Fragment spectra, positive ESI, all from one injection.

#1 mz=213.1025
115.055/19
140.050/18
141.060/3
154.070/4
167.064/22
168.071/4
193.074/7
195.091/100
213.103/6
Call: Tentative composition C13H13N2O+. Another ion of the same compound would help confirm this. Estimated probability 0.87. RT 568 s.
Annotated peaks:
115.055: C9H7+ (C4H6N2O lost)
140.050: C10H6N+ (C3H7NO lost)
195.091: C13H11N2+ (H2O lost)
213.103: C13H13N2O+ (precursor)

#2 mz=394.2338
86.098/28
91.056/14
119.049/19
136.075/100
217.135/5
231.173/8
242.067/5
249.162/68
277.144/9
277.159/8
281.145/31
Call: [M+H]+ of C20H31N3O5; a weak lead is Ile-Tyr-Val, CCC(C)C(N)C(=O)NC(Cc1ccc(O)cc1)C(=O)NC(C(=O)O)C(C)C or something close to it. Estimated probability 0.52. RT 568 s.
Annotated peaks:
86.098: C5H12N+
119.049: C8H7O+
136.075: C8H10NO+
217.135: C13H17N2O+
249.162: C14H21N2O2+
277.144: C16H21O4+
Chance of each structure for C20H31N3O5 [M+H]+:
0.28 Ile-Tyr-Val, CCC(C)C(N)C(=O)NC(Cc1ccc(O)cc1)C(=O)NC(C(=O)O)C(C)C
0.05 Tyr-Ile-Val, CCC(C)C(NC(=O)C(N)Cc1ccc(O)cc1)C(=O)NC(C(=O)O)C(C)C
0.05 Leu-Tyr-Val, CC(C)CC(N)C(=O)NC(Cc1ccc(O)cc1)C(=O)NC(C(=O)O)C(C)C
0.04 Tyr-Leu-Val, CC(C)CC(NC(=O)C(N)Cc1ccc(O)cc1)C(=O)NC(C(=O)O)C(C)C
0.58 none of these

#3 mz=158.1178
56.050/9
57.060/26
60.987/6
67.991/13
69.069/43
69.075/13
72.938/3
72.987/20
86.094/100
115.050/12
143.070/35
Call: Composition C8H16NO2+; not identified further. Possibly formed in the source. Much of the strong signal is not assigned to this ion. RT 569 s.

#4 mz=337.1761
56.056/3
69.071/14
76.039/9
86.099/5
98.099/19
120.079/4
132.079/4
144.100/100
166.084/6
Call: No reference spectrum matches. No formula scored well. By mass alone: 76.039 C2H6NO2+, 69.071 C5H9+. RT 569 s.

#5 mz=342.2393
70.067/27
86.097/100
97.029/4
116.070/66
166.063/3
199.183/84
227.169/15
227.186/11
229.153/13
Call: [M+H]+ of C17H31N3O4; a weak lead is Ile-Ile-Pro, CCC(C)C(N)C(=O)NC(C(=O)N1CCCC1C(=O)O)C(C)CC or something close to it. Likely class: Carboxylic acids and derivatives. Estimated probability 0.52. RT 569 s.
Annotated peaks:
86.097: C5H12N+
116.070: C5H10NO2+
227.169: C16H21N+•
Chance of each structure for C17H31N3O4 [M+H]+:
0.12 Ile-Ile-Pro, CCC(C)C(N)C(=O)NC(C(=O)N1CCCC1C(=O)O)C(C)CC
0.08 Ile-Leu-Pro, CCC(C)C(N)C(=O)NC(CC(C)C)C(=O)N1CCCC1C(=O)O
0.05 Leu-Ile-Pro, CCC(C)C(NC(=O)C(N)CC(C)C)C(=O)N1CCCC1C(=O)O
0.05 Leu-Leu-Pro, CC(C)CC(N)C(=O)NC(CC(C)C)C(=O)N1CCCC1C(=O)O
0.70 none of these

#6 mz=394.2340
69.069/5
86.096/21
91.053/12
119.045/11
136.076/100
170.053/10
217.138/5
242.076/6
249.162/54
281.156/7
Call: [M+H]+ of C20H31N3O5; a weak lead is Ile-Tyr-Val, CCC(C)C(N)C(=O)NC(Cc1ccc(O)cc1)C(=O)NC(C(=O)O)C(C)C or something close to it. Estimated probability 0.52. RT 569 s.
Annotated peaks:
69.069: C5H9+
86.096: C5H12N+
119.045: C3H7N2O3+
136.076: C8H10NO+
242.076: C9H12N3O5+
249.162: C14H21N2O2+
281.156: C19H21O2+
Chance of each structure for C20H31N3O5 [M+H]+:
0.28 Ile-Tyr-Val, CCC(C)C(N)C(=O)NC(Cc1ccc(O)cc1)C(=O)NC(C(=O)O)C(C)C
0.05 Tyr-Ile-Val, CCC(C)C(NC(=O)C(N)Cc1ccc(O)cc1)C(=O)NC(C(=O)O)C(C)C
0.05 Leu-Tyr-Val, CC(C)CC(N)C(=O)NC(Cc1ccc(O)cc1)C(=O)NC(C(=O)O)C(C)C
0.04 Tyr-Leu-Val, CC(C)CC(NC(=O)C(N)Cc1ccc(O)cc1)C(=O)NC(C(=O)O)C(C)C
0.58 none of these

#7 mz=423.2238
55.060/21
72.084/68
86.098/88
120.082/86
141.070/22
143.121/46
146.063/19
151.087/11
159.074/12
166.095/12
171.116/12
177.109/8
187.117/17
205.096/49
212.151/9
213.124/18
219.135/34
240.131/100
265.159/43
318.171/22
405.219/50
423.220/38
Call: Tentative composition C20H31N4O6+. Estimated probability 0.58. RT 569 s.
Annotated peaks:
120.082: C8H10N+
141.070: C11H9+
151.087: C8H11N2O+
213.124: C10H17N2O3+
219.135: C9H19N2O4+
318.171: C18H24NO4+
423.220: C20H31N4O6+ (precursor)

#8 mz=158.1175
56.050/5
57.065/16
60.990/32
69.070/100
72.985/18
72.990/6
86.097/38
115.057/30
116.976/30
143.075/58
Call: Composition C8H16NO2+; not identified further. Possibly formed in the source. RT 570 s.

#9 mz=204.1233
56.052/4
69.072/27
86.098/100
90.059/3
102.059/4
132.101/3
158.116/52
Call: Composition C9H18NO4+; not identified further. Another ion of the same compound would help confirm this. Much of the strong signal is not assigned to this ion. RT 570 s.

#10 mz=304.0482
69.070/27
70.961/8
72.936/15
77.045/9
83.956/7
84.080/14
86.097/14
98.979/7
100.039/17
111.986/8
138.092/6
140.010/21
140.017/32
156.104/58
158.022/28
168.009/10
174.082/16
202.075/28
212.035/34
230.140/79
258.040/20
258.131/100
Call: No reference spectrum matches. No formula scored well. By mass alone: 138.092 C8H12NO+, 100.039 C4H6NO2+, 86.097 C5H12N+, 84.080 C5H10N+, 69.070 C5H9+. RT 570 s.

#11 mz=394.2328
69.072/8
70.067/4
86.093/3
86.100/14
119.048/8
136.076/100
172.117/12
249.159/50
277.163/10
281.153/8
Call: [M+H]+ of C20H31N3O5; a weak lead is Ile-Tyr-Val, CCC(C)C(N)C(=O)NC(Cc1ccc(O)cc1)C(=O)NC(C(=O)O)C(C)C or something close to it. Estimated probability 0.52. RT 570 s.
Annotated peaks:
136.076: C8H10NO+
249.159: C14H21N2O2+
Chance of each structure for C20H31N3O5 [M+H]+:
0.28 Ile-Tyr-Val, CCC(C)C(N)C(=O)NC(Cc1ccc(O)cc1)C(=O)NC(C(=O)O)C(C)C
0.05 Tyr-Ile-Val, CCC(C)C(NC(=O)C(N)Cc1ccc(O)cc1)C(=O)NC(C(=O)O)C(C)C
0.05 Leu-Tyr-Val, CC(C)CC(N)C(=O)NC(Cc1ccc(O)cc1)C(=O)NC(C(=O)O)C(C)C
0.04 Tyr-Leu-Val, CC(C)CC(NC(=O)C(N)Cc1ccc(O)cc1)C(=O)NC(C(=O)O)C(C)C
0.58 none of these

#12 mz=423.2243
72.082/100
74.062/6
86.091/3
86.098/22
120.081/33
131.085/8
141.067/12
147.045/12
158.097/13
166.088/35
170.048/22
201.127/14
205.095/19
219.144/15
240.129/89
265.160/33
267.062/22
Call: C20H31N4O6+; most likely C20H30N4O6 as [M+H]+. No structure assigned. Estimated probability 0.72. RT 570 s.
Annotated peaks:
72.082: C4H10N+
86.098: C5H12N+
120.081: C8H10N+
131.085: C10H11+
147.045: C9H7O2+
158.097: C11H12N+
166.088: C9H12NO2+
170.048: C10H6N2O+•
201.127: C14H17O+
219.144: C8H19N4O3+
267.062: C11H11N2O6+
Chance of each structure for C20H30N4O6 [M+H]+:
0.04 CC(C)C(NC(=O)C(NC(=O)CN)C(C)O)C(=O)NC(Cc1ccccc1)C(=O)O (in silico)
0.04 CC(C)C(N)C(=O)NCC(=O)NC(C(=O)NC(Cc1ccccc1)C(=O)O)C(C)O (in silico)
0.03 CC(C)C(N)C(=O)NC(C(=O)NCC(=O)NC(Cc1ccccc1)C(=O)O)C(C)O (in silico)
0.89 none of these

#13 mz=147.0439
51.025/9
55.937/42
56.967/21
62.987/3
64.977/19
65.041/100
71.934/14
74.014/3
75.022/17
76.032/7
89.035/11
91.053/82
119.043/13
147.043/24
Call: Composition C9H7O2+; not identified further. This scan alone may not settle the call. Much of the strong signal is not assigned to this ion. RT 571 s.

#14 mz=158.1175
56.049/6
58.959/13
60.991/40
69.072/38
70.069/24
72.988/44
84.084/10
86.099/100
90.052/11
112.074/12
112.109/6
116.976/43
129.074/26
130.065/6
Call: Composition C8H16NO2+; not identified further. Possibly formed in the source. Much of the strong signal is not assigned to this ion. RT 571 s.

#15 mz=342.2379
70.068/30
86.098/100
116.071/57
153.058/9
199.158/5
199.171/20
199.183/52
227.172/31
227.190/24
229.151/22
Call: [M+H]+ of C17H31N3O4; a weak lead is Ile-Ile-Pro, CCC(C)C(N)C(=O)NC(C(=O)N1CCCC1C(=O)O)C(C)CC or something close to it. Likely class: Carboxylic acids and derivatives. Estimated probability 0.52. RT 571 s.
Annotated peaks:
86.098: C5H12N+
116.071: C5H10NO2+
Chance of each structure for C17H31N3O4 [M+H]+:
0.13 Ile-Ile-Pro, CCC(C)C(N)C(=O)NC(C(=O)N1CCCC1C(=O)O)C(C)CC
0.08 Ile-Leu-Pro, CCC(C)C(N)C(=O)NC(CC(C)C)C(=O)N1CCCC1C(=O)O
0.05 Leu-Ile-Pro, CCC(C)C(NC(=O)C(N)CC(C)C)C(=O)N1CCCC1C(=O)O
0.05 Leu-Leu-Pro, CC(C)CC(N)C(=O)NC(CC(C)C)C(=O)N1CCCC1C(=O)O
0.69 none of these

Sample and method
Source given for the study: vinegar
Acquired on: Agilent 5977B,  TripleTOF5600
Run details: material: commercial vinegar
Project: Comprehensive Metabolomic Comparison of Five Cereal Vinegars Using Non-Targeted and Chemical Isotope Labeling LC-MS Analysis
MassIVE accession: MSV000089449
